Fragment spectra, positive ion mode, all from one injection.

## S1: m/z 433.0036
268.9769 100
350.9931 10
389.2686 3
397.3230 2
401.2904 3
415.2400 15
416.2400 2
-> Probably not a sample metabolite as such: salt cluster ion, C10H15O10Na6+. This scan alone may not settle the call. Confidence 0.85. It comes off at 2.6 min.

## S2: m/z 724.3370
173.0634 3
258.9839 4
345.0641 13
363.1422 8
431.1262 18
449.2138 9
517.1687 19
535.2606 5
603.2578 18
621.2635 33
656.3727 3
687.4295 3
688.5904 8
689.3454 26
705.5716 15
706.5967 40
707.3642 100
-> Composition C32H54NO17+; not identified further. This scan alone may not settle the call. Much of the strong signal is not assigned to this ion. It comes off at 2.4 min.

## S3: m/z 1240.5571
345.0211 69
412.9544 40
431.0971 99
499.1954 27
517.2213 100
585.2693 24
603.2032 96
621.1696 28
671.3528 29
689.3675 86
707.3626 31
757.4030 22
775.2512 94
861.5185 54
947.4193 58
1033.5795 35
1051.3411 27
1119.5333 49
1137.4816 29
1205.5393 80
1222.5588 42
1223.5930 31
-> Composition C56H90NO29+; not identified further. This scan alone may not settle the call. Confidence 0.93. It comes off at 2.4 min.

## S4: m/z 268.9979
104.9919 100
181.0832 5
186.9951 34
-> Probably not a sample metabolite as such: salt cluster ion, C6H9O6Na4+. This scan alone may not settle the call. Confidence 0.95. It comes off at 2.6 min.

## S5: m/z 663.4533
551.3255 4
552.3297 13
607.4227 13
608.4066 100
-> Composition C42H64O4P+; not identified further. This scan alone may not settle the call. Much of the strong signal is not assigned to this ion. It comes off at 0.5 min.

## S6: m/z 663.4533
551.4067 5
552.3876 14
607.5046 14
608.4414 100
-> Composition C42H64O4P+; not identified further. This scan alone may not settle the call. Much of the strong signal is not assigned to this ion. It comes off at 1.3 min.

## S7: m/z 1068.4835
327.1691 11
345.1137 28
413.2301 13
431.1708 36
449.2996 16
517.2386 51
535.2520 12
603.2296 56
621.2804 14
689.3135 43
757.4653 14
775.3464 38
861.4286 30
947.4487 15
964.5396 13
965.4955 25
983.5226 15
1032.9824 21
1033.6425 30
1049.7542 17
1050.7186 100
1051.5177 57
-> Best ion formula, uncertain: C48H78NO25+. This scan alone may not settle the call. It comes off at 2.5 min.

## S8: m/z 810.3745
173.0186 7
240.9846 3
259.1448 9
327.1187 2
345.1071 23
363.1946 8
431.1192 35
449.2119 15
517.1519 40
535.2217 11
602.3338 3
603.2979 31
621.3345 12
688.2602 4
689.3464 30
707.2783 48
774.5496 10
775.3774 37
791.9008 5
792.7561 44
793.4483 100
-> Best ion formula, uncertain: C36H60NO19+. This scan alone may not settle the call. It comes off at 2.4 min.

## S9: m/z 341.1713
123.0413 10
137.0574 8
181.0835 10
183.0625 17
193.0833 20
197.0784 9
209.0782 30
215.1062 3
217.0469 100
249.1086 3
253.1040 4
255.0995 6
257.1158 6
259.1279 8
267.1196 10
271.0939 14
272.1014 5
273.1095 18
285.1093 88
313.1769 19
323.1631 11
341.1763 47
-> Neutral losses: CO to 313.1769, C4H8 to 285.1093, C5H8 to 273.1095. Likely formula C19H26O4 ([M+Na]+, ion C19H26NaO4+). This ion alone may not settle the call. Confidence 0.79. It comes off at 2.6 min.

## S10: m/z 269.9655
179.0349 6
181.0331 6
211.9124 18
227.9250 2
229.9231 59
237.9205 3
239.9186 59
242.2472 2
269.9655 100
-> Reads as inorganic or metal-containing ion. Confidence 0.80. It comes off at 0.2 min.

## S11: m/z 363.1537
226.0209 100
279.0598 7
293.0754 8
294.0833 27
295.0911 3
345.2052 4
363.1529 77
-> Ranked ion formulas (unconfirmed): C18H23N2O6+, score 0.84. If right, neutral C18H22N2O6, [M+H]+. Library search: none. It comes off at 2.6 min.

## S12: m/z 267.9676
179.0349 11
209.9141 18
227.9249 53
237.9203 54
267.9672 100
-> Reads as inorganic or metal-containing ion. Confidence 0.80. It comes off at 0.1 min.

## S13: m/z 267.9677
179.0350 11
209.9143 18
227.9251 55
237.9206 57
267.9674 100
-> Reads as inorganic or metal-containing ion. Confidence 0.80. It comes off at 1.2 min.

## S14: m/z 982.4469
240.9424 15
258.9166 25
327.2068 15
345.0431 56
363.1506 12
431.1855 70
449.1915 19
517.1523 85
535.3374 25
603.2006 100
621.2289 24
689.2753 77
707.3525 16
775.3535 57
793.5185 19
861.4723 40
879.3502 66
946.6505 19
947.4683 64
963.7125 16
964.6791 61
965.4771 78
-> Best ion formula, uncertain: C44H72NO23+. This scan alone may not settle the call. Confidence 0.85. It comes off at 2.5 min.

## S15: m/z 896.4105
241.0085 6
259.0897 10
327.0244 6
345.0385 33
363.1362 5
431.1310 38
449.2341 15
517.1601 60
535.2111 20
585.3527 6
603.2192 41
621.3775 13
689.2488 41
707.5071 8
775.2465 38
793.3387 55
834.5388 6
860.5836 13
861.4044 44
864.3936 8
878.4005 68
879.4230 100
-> Neutral losses: H2O to 878.4005. Best ion formula, uncertain: C40H66NO21+. Likely class: Carboxylic acids and derivatives. This scan alone may not settle the call. Confidence 0.89. It comes off at 2.5 min.

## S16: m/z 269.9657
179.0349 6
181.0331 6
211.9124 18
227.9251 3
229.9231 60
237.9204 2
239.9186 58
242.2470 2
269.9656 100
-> Reads as inorganic or metal-containing ion. Confidence 0.80. It comes off at 0.6 min.

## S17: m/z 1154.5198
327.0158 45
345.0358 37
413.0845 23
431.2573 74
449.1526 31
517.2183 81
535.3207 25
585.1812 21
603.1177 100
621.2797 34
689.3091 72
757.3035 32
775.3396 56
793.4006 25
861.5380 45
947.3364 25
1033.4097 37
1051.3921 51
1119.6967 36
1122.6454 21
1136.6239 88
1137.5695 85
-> Best ion formula, uncertain: C52H84NO27+. This scan alone may not settle the call. It comes off at 2.5 min.

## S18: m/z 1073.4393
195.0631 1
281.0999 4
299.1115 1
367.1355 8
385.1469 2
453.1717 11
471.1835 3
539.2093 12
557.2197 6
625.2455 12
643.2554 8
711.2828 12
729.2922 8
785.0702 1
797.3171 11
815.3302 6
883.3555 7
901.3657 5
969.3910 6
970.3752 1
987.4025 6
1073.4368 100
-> Likely formula C48H74O25 ([M+Na]+, ion C48H74NaO25+). Confidence 0.86. It comes off at 2.5 min.
Candidates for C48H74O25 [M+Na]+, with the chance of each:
- CC(O)CC(=O)OC(C)CC(=O)OC(C)CC(=O)OC(C)CC(=O)OC(C)CC(=O)OC(C)CC(=O)OC(C)CC(=O)OC(C)CC(=O)OC(C)CC(=O)OC(C)CC(=O)OC(C)CC(=O)OC(C)CC(=O)O (in silico): 15%
- not listed: 85%

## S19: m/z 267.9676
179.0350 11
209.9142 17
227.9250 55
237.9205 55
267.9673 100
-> Reads as inorganic or metal-containing ion. Confidence 0.80. It comes off at 0.8 min.

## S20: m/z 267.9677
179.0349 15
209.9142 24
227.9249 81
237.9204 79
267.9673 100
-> Reads as inorganic or metal-containing ion. Confidence 0.80. It comes off at 1.9 min.

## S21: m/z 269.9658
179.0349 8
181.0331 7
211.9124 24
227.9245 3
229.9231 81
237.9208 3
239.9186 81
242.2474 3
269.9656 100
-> Reads as inorganic or metal-containing ion. Confidence 0.80. It comes off at 1.0 min.

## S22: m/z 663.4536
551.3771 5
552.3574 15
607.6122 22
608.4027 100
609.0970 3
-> Composition C42H64O4P+; not identified further. This scan alone may not settle the call. It comes off at 1.9 min.

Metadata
Source given for the study: soil microbial community
Instrument: LTQ Orbitrap Velos Pro
Material: arid grassland soil
Time: 90 min after wet-up
Treatment: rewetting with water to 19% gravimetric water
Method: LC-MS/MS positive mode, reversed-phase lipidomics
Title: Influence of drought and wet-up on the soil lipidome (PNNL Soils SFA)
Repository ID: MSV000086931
